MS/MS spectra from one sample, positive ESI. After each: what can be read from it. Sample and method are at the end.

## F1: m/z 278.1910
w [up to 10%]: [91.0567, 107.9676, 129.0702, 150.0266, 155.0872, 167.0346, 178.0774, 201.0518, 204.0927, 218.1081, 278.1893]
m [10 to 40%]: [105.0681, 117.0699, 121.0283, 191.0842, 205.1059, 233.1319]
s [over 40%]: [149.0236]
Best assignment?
Ion formula C20H24N+; adduct and structure open. A better scan would help confirm this. Much of the strong signal is not assigned to this ion. Elutes at 5.3 min.

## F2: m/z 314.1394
w [up to 10%]: [149.0596 [C9H9O2+ (C9H11NO2 lost)], 172.0725, 184.1140, 195.1022, 213.1083, 270.1022, 286.1093]
m [10 to 40%]: [212.1054 [C11H16O4+•], 269.1016]
s [over 40%]: [268.0966 [C16H14NO3+ (C2H6O lost)]]
Annotation?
[M+H]+ of C18H19NO4, probably Coumarin 314, CCOC(=O)c1cc2cc3c4c(c2oc1=O)CCCN4CCC3. Elutes at 5.0 min.
Candidates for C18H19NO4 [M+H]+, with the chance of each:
- Coumarin 314, CCOC(=O)c1cc2cc3c4c(c2oc1=O)CCCN4CCC3, p=0.77
- none of these, p=0.23

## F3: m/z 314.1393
w [up to 10%]: [184.1121 [C13H14N+ (C5H6O4 lost)], 286.1078 [C16H16NO4+ (C2H4 lost)]]
m [10 to 40%]: [212.1071 [C14H14NO+ (C4H6O3 lost)], 269.1004]
s [over 40%]: [268.0971 [C16H14NO3+ (C2H6O lost)]]
Identity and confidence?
Likely Coumarin 314, CCOC(=O)c1cc2cc3c4c(c2oc1=O)CCCN4CCC3 or a close isomer (C18H19NO4, [M+H]+). Elutes at 4.5 min.
Candidates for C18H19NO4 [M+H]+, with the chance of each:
- Coumarin 314, CCOC(=O)c1cc2cc3c4c(c2oc1=O)CCCN4CCC3, p=0.46
- none of these, p=0.54

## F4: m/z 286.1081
w [up to 10%]: [213.1106, 270.1029, 286.1077 [C16H16NO4+ (precursor)]]
m [10 to 40%]: [184.1119 [C13H14N+ (C3H2O4 lost)], 212.1060 [C14H14NO+ (C2H2O3 lost)], 269.0999]
s [over 40%]: [268.0974 [C16H14NO3+ (H2O lost)]]
Which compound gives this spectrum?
[M+H]+ of C16H15NO4, probably Coumarin 343, O=C(O)c1cc2cc3c4c(c2oc1=O)CCCN4CCC3. Elutes at 4.1 min.
Candidates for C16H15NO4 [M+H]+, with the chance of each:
- Coumarin 343, O=C(O)c1cc2cc3c4c(c2oc1=O)CCCN4CCC3, p=0.82
- none of these, p=0.18

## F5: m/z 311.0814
w [up to 10%]: [109.0480, 110.0600, 127.0503, 141.0530, 155.0689, 157.0483, 157.0792, 173.0576 [C6H9N2O4+ (C6H6N2S lost)], 218.0236 [C6H8N3O4S+ from *S(=O)(=O)Nc1cc(OC)nc(OC)n1], 230.0801, 245.1038 [C12H13N4O2+ (H2O2S lost)]]
m [10 to 40%]: [92.0497 [C6H6N+ from *c1ccc(N)cc1], 108.0445 [C6H6NO+], 154.0610 [C6H8N3O2+ from *Nc1cc(OC)nc(OC)n1], 156.0116 [C6H6NO2S+ from *S(=O)(=O)c1ccc(N)cc1], 311.0812 [C12H15N4O4S+ (precursor)]]
s [over 40%]: [156.0768 [C6H10N3O2+ from *Nc1cc(OC)nc(OC)n1]]
Which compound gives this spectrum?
[M+H]+ of C12H14N4O4S, probably Sulfadimethoxine, COc1cc(NS(=O)(=O)c2ccc(N)cc2)nc(OC)n1. Elutes at 3.4 min.
Candidates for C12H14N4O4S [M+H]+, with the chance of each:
- Sulfadimethoxine, COc1cc(NS(=O)(=O)c2ccc(N)cc2)nc(OC)n1, p=0.79
- sulphamoprine, COc1cc(OC)nc(NS(=O)(=O)c2ccc(N)cc2)n1, p=0.09
- Sulfadoxine, COc1ncnc(NS(=O)(=O)c2ccc(N)cc2)c1OC, p=0.05
- none of these, p=0.07

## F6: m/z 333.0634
w [up to 10%]: [105.0341 [C7H5O+], 137.0969 [C9H13O+ (C3HN4NaO3S lost)], 215.9842]
m [10 to 40%]: [149.0598 [C9H9O2+ (C3H5N4NaO2S lost)]]
s [over 40%]: [333.0619 [C12H14N4NaO4S+ (precursor)]]
Best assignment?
[M+Na]+ of C12H14N4O4S, probably Sulfadimethoxine, COc1cc(NS(=O)(=O)c2ccc(N)cc2)nc(OC)n1. Class: Benzene and substituted derivatives. Another ion of the same compound would help confirm this. Elutes at 3.3 min.

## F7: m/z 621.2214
w [up to 10%]: [324.1111, 393.9706, 475.9935, 477.9895, 558.0165]
m [10 to 40%]: [323.1089, 540.0063]
s [over 40%]: [322.1054 [C17H17NNaO4+]]
What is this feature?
Ion formula probably C34H34N2NaO8+. Elutes at 4.2 min.

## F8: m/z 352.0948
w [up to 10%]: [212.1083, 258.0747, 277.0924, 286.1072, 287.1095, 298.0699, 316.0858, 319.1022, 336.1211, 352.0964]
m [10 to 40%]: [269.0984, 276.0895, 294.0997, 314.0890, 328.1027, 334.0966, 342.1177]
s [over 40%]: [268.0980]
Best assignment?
[M+K]+ of C18H19NO4, probably Coumarin 314, CCOC(=O)c1cc2cc3c4c(c2oc1=O)CCCN4CCC3. Elutes at 4.6 min.

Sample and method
Mass spectrometer: impact HD
Preparation in this study: Anaerobic culture in diluted BHI, 48 h; extraction with 50% methanol-water; UltiMate 3000 UPLC, Kinetex C18 column (50x2.1 mm, 1.7 um), Bruker Maxis Impact Q-TOF, ESI positive mode.
Study design: Four human gut bacteria were grown anaerobically for 48 h in diluted BHI medium, some with a mix of reference chemical compounds added. Extracts were analysed by LC-MS/MS to find microbial biotransformation of the compounds. Uninoculated medium controls are included.
Run type: pooled QC
Project: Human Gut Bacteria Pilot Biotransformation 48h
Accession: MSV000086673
